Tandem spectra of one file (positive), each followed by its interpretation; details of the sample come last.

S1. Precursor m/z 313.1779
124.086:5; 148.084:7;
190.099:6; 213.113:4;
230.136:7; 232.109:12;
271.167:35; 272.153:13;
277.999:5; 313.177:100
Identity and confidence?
Best ion formula, uncertain: C16H21N6O+. Another ion of the same compound would help confirm this. It comes off at 831 s.

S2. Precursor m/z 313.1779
74.024:25; 77.037:26;
83.060:65 C4H7N2+; 91.053:29 C7H7+;
124.087:53 C6H10N3+; 148.086:88 C8H10N3+;
213.115:51; 214.115:29;
230.141:74 C14H18N2O+•; 254.139:100 C14H16N5+ (C2H5NO lost)
Annotation?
Best ion formula, uncertain: C16H21N6O+. Another ion of the same compound would help confirm this. It comes off at 831 s.

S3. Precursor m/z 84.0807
55.053:15 C4H7+ (CH3N lost); 56.046:19;
68.049:100 C4H6N+ (CH4 lost); 68.079:4;
69.006:14; 70.065:27 C4H8N+ (CH2 lost);
84.081:39 C5H10N+ precursor
Which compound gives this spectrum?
Best ion formula, uncertain: C5H10N+. It comes off at 831 s.

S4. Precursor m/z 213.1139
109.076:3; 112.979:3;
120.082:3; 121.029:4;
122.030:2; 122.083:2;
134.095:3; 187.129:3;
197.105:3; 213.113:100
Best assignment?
Best ion formula, uncertain: C12H13N4+. Possibly formed in the source. It comes off at 833 s.

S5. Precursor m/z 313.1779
107.060:35 C6H7N2+; 148.088:78 C10H12O+•;
174.088:26; 190.098:34 C10H12N3O+;
190.109:31 C9H12N5+; 213.112:34 C12H13N4+;
230.142:100; 231.122:29;
254.140:48 C14H16N5+ (C2H5NO lost); 271.166:31 C14H19N6+ (C2H2O lost)
What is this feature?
Best ion formula, uncertain: C16H21N6O+. Another ion of the same compound would help confirm this. It comes off at 834 s.

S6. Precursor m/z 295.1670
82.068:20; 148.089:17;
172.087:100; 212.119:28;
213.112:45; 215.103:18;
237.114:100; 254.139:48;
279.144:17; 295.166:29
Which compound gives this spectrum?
Best ion formula, uncertain: C16H19N6+. It comes off at 837 s.

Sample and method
Study design: Metabolite profiles of mouse gastric antrum and corpus tissue are compared with their isolated glands. The design supports comparing antrum with corpus, and each tissue with its isolated glands.
Run type: pooled QC
Method: lipidomics CSH positive MS/MS
Dataset: Metabolomics Workbench ST000354 - GNPS - Metabolite comparison of mouse gastric tissue and glands
Tags: Metabolomics Workbench, ST000354
Repository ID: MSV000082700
